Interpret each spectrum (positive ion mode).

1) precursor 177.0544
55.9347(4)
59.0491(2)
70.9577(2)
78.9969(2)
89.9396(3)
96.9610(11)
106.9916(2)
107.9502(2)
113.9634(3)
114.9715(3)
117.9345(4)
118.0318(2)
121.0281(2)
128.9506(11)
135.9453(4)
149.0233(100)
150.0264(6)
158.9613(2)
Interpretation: Tentatively Monoethyl phthalate, CCOC(=O)c1ccccc1C(=O)O (C10H10O4, [M+H-H2O]+). Observed at 539 s.
Possible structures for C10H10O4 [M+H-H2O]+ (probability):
- Monoethyl phthalate, CCOC(=O)c1ccccc1C(=O)O 0.52
- other 0.48
Peak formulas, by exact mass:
- 149.0233 = C8H5O3+ (loss of C2H4)

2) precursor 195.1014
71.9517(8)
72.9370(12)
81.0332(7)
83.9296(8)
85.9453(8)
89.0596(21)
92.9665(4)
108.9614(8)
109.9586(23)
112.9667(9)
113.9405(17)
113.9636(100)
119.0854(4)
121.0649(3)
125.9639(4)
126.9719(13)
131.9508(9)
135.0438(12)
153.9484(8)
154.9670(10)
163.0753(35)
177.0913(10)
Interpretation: C11H15O3+; most likely C11H14O3 as [M+H]+. No structure assigned. Much of the strong signal is not assigned to this ion. Observed at 539 s.

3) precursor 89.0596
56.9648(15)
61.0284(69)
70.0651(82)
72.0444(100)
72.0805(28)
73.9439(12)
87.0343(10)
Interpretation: Losses from the precursor: C2H4 to 61.0284. Low-mass fragments fit 61.0284 C2H5O2+. Observed at 539 s.

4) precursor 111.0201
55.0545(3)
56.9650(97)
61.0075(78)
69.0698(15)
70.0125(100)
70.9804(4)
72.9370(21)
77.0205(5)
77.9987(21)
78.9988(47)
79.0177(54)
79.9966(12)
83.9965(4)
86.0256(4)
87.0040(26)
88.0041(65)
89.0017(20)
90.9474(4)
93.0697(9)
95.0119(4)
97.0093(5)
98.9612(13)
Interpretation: Not annotated. Observed at 541 s.

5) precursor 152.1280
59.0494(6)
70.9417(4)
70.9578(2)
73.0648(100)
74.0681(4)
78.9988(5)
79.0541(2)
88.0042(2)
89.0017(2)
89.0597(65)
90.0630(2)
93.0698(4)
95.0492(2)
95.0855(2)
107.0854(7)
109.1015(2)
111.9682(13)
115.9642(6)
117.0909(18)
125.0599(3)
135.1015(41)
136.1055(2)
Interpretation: Tentatively 2-(2-Ethoxyethoxy)ethanol, CCOCCOCCO (C6H14O3, [M+NH4]+). Class: Organooxygen compounds. Observed at 541 s.
Possible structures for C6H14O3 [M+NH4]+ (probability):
- 2-(2-Ethoxyethoxy)ethanol, CCOCCOCCO 0.54
- other 0.46
Peak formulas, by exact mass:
- 135.1015 = C6H15O3+ (loss of NH3)
- 117.0909 = C6H13O2+ (loss of H2O + NH3)
- 89.0597 = C4H9O2+ (loss of C2H9NO)
- 73.0648 = C4H9O+ (loss of C2H9NO2)
- 59.0494 = C3H7O+ (loss of C3H11NO2)

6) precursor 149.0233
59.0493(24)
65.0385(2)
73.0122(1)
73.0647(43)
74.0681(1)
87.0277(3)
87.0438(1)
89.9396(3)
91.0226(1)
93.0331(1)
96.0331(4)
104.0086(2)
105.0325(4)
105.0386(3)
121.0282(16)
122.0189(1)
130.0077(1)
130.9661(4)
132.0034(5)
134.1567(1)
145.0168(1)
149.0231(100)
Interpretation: Composition C8H5O3+; not identified further. A better scan would help confirm this. Observed at 541 s.

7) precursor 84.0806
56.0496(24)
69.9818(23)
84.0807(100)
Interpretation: Composition C5H10N+; not identified further. A better scan would help confirm this. Observed at 541 s.
Possible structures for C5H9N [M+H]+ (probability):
- Pentanenitrile, CCCCC#N 0.14
- 2-Methylbutyronitrile, CCC(C)C#N 0.03
- other 0.83
Peak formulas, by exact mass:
- 84.0807 = C5H10N+ (precursor)
- 56.0496 = C3H6N+ (loss of C2H4)

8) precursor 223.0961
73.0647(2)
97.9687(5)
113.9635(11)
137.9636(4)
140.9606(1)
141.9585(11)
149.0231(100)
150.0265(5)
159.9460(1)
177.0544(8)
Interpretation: Tentatively Diethyl phthalate, CCOC(=O)c1ccccc1C(=O)OCC (C12H14O4, [M+H]+). Class: Benzene and substituted derivatives. Observed at 542 s.
Possible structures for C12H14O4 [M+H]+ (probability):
- Diethyl phthalate, CCOC(=O)c1ccccc1C(=O)OCC 0.63
- other 0.37
Peak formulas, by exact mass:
- 177.0544 = C10H9O3+ (loss of C2H6O)
- 149.0231 = C8H5O3+ (loss of C4H10O)

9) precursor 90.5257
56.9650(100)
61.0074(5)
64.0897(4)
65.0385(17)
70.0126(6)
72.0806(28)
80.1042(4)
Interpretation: Unassigned. Observed at 542 s.

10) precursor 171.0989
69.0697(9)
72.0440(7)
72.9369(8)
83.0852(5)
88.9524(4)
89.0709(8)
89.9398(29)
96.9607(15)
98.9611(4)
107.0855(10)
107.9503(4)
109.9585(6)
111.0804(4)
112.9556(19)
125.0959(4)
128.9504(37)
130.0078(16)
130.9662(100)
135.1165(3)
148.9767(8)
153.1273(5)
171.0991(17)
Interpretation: Composition C7H16NaO3+; not identified further. Another ion of the same compound would help confirm this. Much of the strong signal is not assigned to this ion. Observed at 543 s.

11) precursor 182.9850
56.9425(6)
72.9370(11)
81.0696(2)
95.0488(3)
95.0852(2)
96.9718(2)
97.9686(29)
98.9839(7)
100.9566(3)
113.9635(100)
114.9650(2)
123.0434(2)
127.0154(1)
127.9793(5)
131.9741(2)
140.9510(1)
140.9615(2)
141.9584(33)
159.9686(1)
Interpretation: Reads as inorganic or metal-containing ion. Observed at 544 s.

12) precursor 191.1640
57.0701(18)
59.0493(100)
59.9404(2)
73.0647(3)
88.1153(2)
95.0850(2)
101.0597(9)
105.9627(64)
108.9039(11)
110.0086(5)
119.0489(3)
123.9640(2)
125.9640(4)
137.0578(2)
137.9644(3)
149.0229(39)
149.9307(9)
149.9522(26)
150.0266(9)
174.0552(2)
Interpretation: C10H23O3+; most likely C10H22O3 as [M+H]+. No structure assigned. Much of the strong signal is not assigned to this ion. Observed at 544 s.

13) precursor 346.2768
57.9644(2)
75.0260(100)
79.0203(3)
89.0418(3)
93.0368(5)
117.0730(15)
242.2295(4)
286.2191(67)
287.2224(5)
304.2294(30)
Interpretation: Losses from the precursor: C3H6 to 304.2294. Candidate ion formulas, none certain: C19H40NO2S+ (81% of fragment height). Observed at 545 s.

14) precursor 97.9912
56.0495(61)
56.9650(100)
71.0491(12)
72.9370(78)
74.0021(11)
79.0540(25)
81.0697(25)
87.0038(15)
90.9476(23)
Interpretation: Not annotated. Observed at 545 s.

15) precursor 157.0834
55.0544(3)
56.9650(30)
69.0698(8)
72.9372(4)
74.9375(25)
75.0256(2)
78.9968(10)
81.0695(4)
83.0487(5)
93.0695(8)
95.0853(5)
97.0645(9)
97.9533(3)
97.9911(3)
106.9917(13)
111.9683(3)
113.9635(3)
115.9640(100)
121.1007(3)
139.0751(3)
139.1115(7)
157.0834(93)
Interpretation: Best ion formula, uncertain: C6H14NaO3+. A better scan would help confirm this. Much of the strong signal is not assigned to this ion. Observed at 545 s.

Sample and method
Listed for the study as a whole: Aspergillaceae sp., Meruliaceae sp.
Instrument: Q Exactive Plus
Preparation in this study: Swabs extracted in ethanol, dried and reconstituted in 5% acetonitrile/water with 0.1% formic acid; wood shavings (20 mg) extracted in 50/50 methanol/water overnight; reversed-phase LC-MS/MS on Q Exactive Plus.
Method: reverse phase LC-MS/MS, Q Exactive Plus
Extract: ethanol swab extract
Material: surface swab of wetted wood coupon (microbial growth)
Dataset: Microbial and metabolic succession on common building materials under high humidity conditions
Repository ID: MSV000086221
